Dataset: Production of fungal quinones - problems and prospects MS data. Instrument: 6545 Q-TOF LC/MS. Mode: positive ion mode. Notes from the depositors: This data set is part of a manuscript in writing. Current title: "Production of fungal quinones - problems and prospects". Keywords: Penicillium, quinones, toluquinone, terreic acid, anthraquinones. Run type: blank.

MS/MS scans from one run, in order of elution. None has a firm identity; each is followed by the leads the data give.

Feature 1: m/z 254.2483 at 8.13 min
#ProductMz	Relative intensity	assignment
212.2366	43	C14H30N+ (loss of C2H2O)
125.0968	26
121.1011	42	C9H13+
100.0745	29	C5H10NO+
97.0995	24
97.0631	27
83.0845	26	C6H11+
81.0700	67	C6H9+
79.0537	25	C6H7+
71.0854	24	C5H11+
69.0691	93	C5H9+
57.0692	30	C4H9+
55.0534	100	C4H7+
43.0530	78
-> Tentatively the lipid FA 16:1 amide (C16H31NO, [M+H]+).

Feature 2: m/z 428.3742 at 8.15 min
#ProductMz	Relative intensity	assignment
311.2951	100
272.1569	7
109.0994	6
97.0999	22	C7H13+
95.0847	7	C7H11+
85.1008	15	C6H13+
83.0835	7
73.0277	7	C3H5O2+
71.0853	17	C5H11+
69.0691	9	C5H9+
67.0531	8	C5H7+
57.0692	20	C4H9+
43.0536	31	C3H7+
41.0384	8	C3H5+
-> Ion formula probably C25H50NO4+.

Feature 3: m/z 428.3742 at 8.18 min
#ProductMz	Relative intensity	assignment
311.2945	100	C20H39O2+
283.2618	15	C18H35O2+
209.1895	4
167.0863	4
111.1164	5	C8H15+
95.0847	21	C7H11+
87.0418	7
85.1011	13	C6H13+
83.0850	23	C6H11+
81.0698	23	C6H9+
73.0276	23	C3H5O2+
71.0850	22	C5H11+
43.0532	43	C3H7+
-> Ion formula probably C25H50NO4+.

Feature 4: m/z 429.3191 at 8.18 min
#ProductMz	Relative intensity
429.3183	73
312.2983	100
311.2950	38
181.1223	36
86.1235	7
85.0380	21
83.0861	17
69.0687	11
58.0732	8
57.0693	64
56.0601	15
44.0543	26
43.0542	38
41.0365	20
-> Low-mass fragments fit 57.0693 C4H9+, 43.0542 C3H7+.

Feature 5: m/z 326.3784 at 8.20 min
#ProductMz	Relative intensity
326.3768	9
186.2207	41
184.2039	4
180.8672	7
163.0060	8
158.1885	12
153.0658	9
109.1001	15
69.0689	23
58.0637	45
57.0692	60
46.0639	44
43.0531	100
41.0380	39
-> Low-mass fragments fit 109.1001 C8H13+, 69.0689 C5H9+, 57.0692 C4H9+, 41.0380 C3H5+.

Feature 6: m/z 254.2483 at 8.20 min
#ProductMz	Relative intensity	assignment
254.2458	100	precursor
237.2207	32	C16H29O+ (loss of NH3)
236.9393	20
235.9815	10
219.2110	14	C16H27+ (loss of H2O + NH3)
181.9209	15
166.8906	17
135.1159	16	C10H15+
111.1165	69	C8H15+
97.0998	45
97.0651	16	C6H9O+
71.0853	15	C5H11+
69.0689	28	C5H9+
58.0649	15	C3H8N+
-> Tentatively the lipid FA 16:1 amide (C16H31NO, [M+H]+).

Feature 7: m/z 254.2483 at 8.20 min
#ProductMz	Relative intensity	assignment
163.1476	27
121.1005	18	C9H13+
109.0986	21
97.0994	7
97.0744	4
93.0697	6	C7H9+
83.0860	34	C6H11+
71.0856	18	C5H11+
69.0983	2
69.0690	81	C5H9+
57.0716	2
43.0538	100	C3H7+
-> Ion formula probably C16H32NO+.

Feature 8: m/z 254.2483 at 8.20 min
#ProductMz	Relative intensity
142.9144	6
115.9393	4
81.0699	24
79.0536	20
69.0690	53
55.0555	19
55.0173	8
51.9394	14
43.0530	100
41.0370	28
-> Composition C16H32NO+; not identified further. A better scan would help confirm this.

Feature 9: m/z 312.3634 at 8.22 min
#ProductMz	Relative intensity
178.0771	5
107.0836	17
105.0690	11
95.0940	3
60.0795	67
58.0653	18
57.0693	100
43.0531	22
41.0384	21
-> Low-mass fragments fit 105.0690 C8H9+, 58.0653 C3H8N+, 57.0693 C4H9+, 41.0384 C3H5+.

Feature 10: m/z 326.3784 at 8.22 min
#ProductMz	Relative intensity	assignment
326.3776	100	precursor
259.1191	4
186.2208	8	C12H28N+
154.1211	6
125.0967	3
114.0921	3
111.1159	6	C8H15+
100.0743	4
97.1010	13	C7H13+
85.1019	5	C6H13+
81.0699	4
69.0693	19	C5H9+
67.0539	6
57.0694	10	C4H9+
-> Tentatively Didecyl-dimethylammonium, CCCCCCCCCC[N+](C)(C)CCCCCCCCCC or a related isomer (C22H48N, [M]+). Class: Organonitrogen compounds. A better scan would help confirm this.
Ranked candidates for C22H48N [M]+: Didecyl-dimethylammonium, CCCCCCCCCC[N+](C)(C)CCCCCCCCCC 0.61 | other 0.39

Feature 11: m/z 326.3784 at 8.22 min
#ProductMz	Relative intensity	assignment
326.3817	9
186.2208	16	C12H28N+
121.1017	12
91.0534	18
85.1009	9	C6H13+
79.0534	12
71.0856	11	C5H11+
69.0691	35	C5H9+
58.0655	13	C3H8N+
57.0691	13	C4H9+
55.0534	8	C4H7+
46.0649	17	C2H8N+
43.0535	100	C3H7+
41.0382	34	C3H5+
-> Tentatively Didecyl-dimethylammonium, CCCCCCCCCC[N+](C)(C)CCCCCCCCCC or a related isomer (C22H48N, [M]+). Class: Organonitrogen compounds. A better scan would help confirm this.
Ranked candidates for C22H48N [M]+: Didecyl-dimethylammonium, CCCCCCCCCC[N+](C)(C)CCCCCCCCCC 0.63 | other 0.37

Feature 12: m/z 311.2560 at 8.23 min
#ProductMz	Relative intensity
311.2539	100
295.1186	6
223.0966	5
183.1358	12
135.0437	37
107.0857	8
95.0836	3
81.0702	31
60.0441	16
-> Low-mass fragments fit 107.0857 C8H11+, 81.0702 C6H9+, 60.0441 C2H6NO+.

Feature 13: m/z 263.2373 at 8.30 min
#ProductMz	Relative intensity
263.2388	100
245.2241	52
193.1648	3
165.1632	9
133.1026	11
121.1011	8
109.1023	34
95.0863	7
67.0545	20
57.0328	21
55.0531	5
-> Mass differences fit H2O to 245.2241. Low-mass fragments fit 165.1632 C12H21+, 121.1011 C9H13+, 67.0545 C5H7+, 57.0328 C3H5O+.

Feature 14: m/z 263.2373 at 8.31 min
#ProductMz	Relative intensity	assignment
251.2563	3
147.1218	2
95.0835	18
95.0498	6	C6H7O+
93.0700	6	C7H9+
91.0530	17	C7H7+
81.0698	5	C6H9+
79.0522	20
69.0687	11	C5H9+
67.0536	100	C5H7+
57.0689	15	C4H9+
55.0530	11
41.0383	11	C3H5+
-> Composition C18H31O+; not identified further. A better scan would help confirm this.

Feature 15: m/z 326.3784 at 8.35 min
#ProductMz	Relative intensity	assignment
182.9351	21
121.9799	12
98.9613	10
95.0839	22
81.0765	8
74.0962	100	C4H12N+
72.0796	14	C4H10N+
71.0854	13	C5H11+
69.0689	10	C5H9+
58.0650	25	C3H8N+
57.0694	32	C4H9+
55.0541	61	C4H7+
46.0645	14	C2H8N+
43.0538	36	C3H7+
-> Tentatively Didecyl-dimethylammonium, CCCCCCCCCC[N+](C)(C)CCCCCCCCCC or a related isomer (C22H48N, [M]+). A better scan would help confirm this.
Ranked candidates for C22H48N [M]+: Didecyl-dimethylammonium, CCCCCCCCCC[N+](C)(C)CCCCCCCCCC 0.58 | other 0.42

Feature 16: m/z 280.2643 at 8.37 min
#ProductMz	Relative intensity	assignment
280.2631	88	precursor
263.2361	100	C18H31O+ (loss of NH3)
245.2269	49
149.1324	16	C11H17+
147.1162	15	C11H15+
135.1168	20	C10H15+
128.1073	16	C7H14NO+
121.1012	14	C9H13+
111.1158	14	C8H15+
109.1002	19	C8H13+
95.0849	32	C7H11+
83.0851	18	C6H11+
81.0696	30	C6H9+
69.0690	20	C5H9+
-> Likely the lipid FA 18:2 amide (C18H33NO, [M+H]+).

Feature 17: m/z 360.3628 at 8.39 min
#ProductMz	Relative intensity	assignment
268.3016	7
91.0536	100	C7H7+
67.0530	9
58.0645	26	C3H8N+
44.0496	13	C2H6N+
-> [M]+ of C25H46N; probably Cetalkonium, CCCCCCCCCCCCCCCC[N+](C)(C)Cc1ccccc1 or a near isomer. Class: Benzene and substituted derivatives.
Ranked candidates for C25H46N [M]+: Cetalkonium, CCCCCCCCCCCCCCCC[N+](C)(C)Cc1ccccc1 0.71 | other 0.29

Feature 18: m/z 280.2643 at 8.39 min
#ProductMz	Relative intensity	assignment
280.2632	100	precursor
263.2370	95	C18H31O+ (loss of NH3)
245.2270	50
179.1795	13	C13H23+
163.1479	14	C12H19+
151.1484	13	C11H19+
135.1163	17	C10H15+
123.1170	19	C9H15+
109.1005	17	C8H13+
97.1006	20	C7H13+
95.0853	29	C7H11+
83.0848	23	C6H11+
81.0695	17	C6H9+
69.0690	23	C5H9+
-> Likely the lipid FA 18:2 amide (C18H33NO, [M+H]+).

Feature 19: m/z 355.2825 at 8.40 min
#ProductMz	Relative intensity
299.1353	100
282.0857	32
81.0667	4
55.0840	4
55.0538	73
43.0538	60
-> Low-mass fragments fit 55.0538 C4H7+, 43.0538 C3H7+.

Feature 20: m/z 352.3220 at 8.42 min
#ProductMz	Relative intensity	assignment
352.3206	49	precursor
335.2941	100	C22H39O2+ (loss of NH3)
334.3094	6	C22H40NO+ (loss of H2O)
289.2887	6	C21H37+ (loss of CH5NO2)
279.2292	4
265.2176	5
217.1959	6
209.1900	7	C14H25O+
151.1483	4
121.1016	8	C9H13+
109.0997	14
95.0852	8	C7H11+
83.0861	5	C6H11+
81.0698	20	C6H9+
-> Composition C22H42NO2+; not identified further. A better scan would help confirm this.

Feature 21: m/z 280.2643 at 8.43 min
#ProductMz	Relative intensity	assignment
133.0998	23	C10H13+
121.1008	45	C9H13+
119.0853	21	C9H11+
114.0905	19	C6H12NO+
109.1005	56	C8H13+
107.0841	22
97.0999	20
95.0849	100	C7H11+
83.0849	82	C6H11+
81.0697	88	C6H9+
69.0691	98	C5H9+
67.0534	47	C5H7+
57.0691	41	C4H9+
55.0535	53	C4H7+
-> Tentatively the lipid FA 18:2 amide (C18H33NO, [M+H]+).

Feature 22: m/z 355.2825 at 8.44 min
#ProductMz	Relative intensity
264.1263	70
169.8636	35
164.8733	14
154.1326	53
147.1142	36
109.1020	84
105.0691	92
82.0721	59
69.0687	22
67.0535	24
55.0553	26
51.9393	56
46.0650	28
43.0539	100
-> Low-mass fragments fit 154.1326 C8H16N3+, 105.0691 C8H9+, 67.0535 C5H7+, 46.0650 C2H8N+, 43.0539 C3H7+.

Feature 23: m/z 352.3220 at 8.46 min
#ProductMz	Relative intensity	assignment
335.2943	55	C22H39O2+ (loss of NH3)
317.2817	24	C22H37O+ (loss of H2O + NH3)
161.1317	21	C12H17+
141.1272	16	C9H17O+
137.1320	20	C10H17+
123.1173	41	C9H15+
109.1007	69	C8H13+
97.1004	21	C7H13+
95.0850	100	C7H11+
83.0853	24	C6H11+
81.0699	99	C6H9+
69.0693	28	C5H9+
67.0541	37	C5H7+
57.0691	42	C4H9+
-> Tentatively the lipid FA 22:3 (C22H38O2, [M+NH4]+).

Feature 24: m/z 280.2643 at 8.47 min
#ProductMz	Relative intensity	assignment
280.2633	55	precursor
263.2363	100	C18H31O+ (loss of NH3)
245.2261	43	C18H29+ (loss of H2O + NH3)
184.1702	14
175.1468	11
163.1475	13	C12H19+
149.1331	14
135.1164	15	C10H15+
123.1153	17
109.1003	25	C8H13+
95.0841	13
83.0852	13	C6H11+
81.0698	20	C6H9+
67.0539	15	C5H7+
-> Tentatively the lipid FA 18:2 amide (C18H33NO, [M+H]+).

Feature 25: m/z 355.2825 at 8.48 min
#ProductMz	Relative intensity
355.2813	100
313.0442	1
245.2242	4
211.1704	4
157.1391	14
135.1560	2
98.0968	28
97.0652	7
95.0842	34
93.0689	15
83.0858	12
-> Low-mass fragments fit 98.0968 C6H12N+, 97.0652 C6H9O+, 93.0689 C7H9+, 83.0858 C6H11+.

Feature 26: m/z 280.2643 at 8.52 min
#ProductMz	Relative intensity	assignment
263.2395	100
149.1314	80	C11H17+
137.1323	87	C10H17+
135.1157	52	C10H15+
133.1012	57	C10H13+
126.1273	36	C8H16N+
105.0694	98	C8H9+
97.1005	55	C7H13+
97.0653	36	C6H9O+
95.0853	51	C7H11+
81.0693	89	C6H9+
69.0691	80	C5H9+
57.0690	41	C4H9+
57.0327	42	C3H5O+
-> Composition C18H34NO+; not identified further.

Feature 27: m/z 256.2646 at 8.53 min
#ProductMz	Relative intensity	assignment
256.2637	100	precursor
144.1369	3	C8H18NO+
116.1066	3	C6H14NO+
102.0904	23	C5H12NO+
97.1007	2	C7H13+
97.0654	2	C6H9O+
88.0752	24	C4H10NO+
86.0588	2	C4H8NO+
74.0593	5	C3H8NO+
71.0853	7	C5H11+
71.0480	4	C4H7O+
69.0693	3	C5H9+
57.0692	18	C4H9+
43.0534	19	C3H7+
-> [M+H]+ of C16H33NO; probably Palmitamide, CCCCCCCCCCCCCCCC(N)=O or a near isomer. Class: Fatty Acyls.
Ranked candidates for C16H33NO [M+H]+: Palmitamide, CCCCCCCCCCCCCCCC(N)=O 0.85 | other 0.15

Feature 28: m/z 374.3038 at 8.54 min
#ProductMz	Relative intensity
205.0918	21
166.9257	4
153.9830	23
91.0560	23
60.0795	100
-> Composition C22H41NNaO2+; not identified further. This ion alone may not settle the call.

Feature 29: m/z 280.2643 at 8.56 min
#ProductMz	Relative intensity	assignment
263.2354	91	C18H31O+ (loss of NH3)
245.2283	88
221.8709	65
179.1808	36
175.1482	100
165.1638	31	C12H21+
163.1474	47	C12H19+
151.1101	48
149.1322	91	C11H17+
123.1168	51	C9H15+
123.0937	39
123.0799	82	C8H11O+
93.0690	35	C7H9+
67.0531	83	C5H7+
-> Composition C18H34NO+; not identified further. Class: Fatty Acyls.
